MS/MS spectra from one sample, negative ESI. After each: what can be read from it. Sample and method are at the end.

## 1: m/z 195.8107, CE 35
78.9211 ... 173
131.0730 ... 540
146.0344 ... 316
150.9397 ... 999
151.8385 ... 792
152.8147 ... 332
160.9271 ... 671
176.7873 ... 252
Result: Likely inorganic or metal-containing ion. Confidence 0.65. The spectrum may be mixed. RT 12.2 min.

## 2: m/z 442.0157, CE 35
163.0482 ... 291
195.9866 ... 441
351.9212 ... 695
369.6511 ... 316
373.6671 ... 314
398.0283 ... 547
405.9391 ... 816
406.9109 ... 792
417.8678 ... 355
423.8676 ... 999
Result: Likely inorganic or metal-containing ion. Confidence 0.65. The spectrum may be mixed. RT 12.5 min.

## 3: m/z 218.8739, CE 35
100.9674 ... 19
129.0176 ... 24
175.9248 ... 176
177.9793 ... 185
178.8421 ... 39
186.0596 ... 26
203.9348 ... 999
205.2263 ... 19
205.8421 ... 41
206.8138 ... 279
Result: Likely inorganic or metal-containing ion. Confidence 0.65. RT 12.6 min.

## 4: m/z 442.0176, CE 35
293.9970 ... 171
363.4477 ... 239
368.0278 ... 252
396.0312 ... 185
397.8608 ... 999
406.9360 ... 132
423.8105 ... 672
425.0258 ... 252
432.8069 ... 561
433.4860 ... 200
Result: Ion formula probably C10H14N5O11P2-. Much of the strong signal is not assigned to this ion. The spectrum may be mixed. RT 12.8 min.

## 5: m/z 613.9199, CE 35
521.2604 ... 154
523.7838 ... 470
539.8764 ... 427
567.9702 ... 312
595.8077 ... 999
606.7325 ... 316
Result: Likely inorganic or metal-containing ion. Confidence 0.65. The spectrum may be mixed. RT 13.2 min.

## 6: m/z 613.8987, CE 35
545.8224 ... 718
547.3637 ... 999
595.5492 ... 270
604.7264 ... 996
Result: Likely inorganic or metal-containing ion. Confidence 0.65. The spectrum may be mixed. RT 13.5 min.

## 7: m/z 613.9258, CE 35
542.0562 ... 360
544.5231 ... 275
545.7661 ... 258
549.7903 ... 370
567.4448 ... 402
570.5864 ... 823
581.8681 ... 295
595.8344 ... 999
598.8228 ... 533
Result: Likely inorganic or metal-containing ion. Confidence 0.65. RT 13.6 min.

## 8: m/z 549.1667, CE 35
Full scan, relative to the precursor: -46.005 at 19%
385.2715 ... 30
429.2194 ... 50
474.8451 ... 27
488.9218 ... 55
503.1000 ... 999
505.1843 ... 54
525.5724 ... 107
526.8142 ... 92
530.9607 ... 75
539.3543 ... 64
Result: Candidate ion formulas, none certain: C32H25N2O7- (score 0.13, explains 28%). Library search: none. RT 13.7 min.

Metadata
Instrument: LTQ-FT (Thermo Fisher Scientific)
Run details: blank or medium control
Data set: LC-MS analysis of parsley
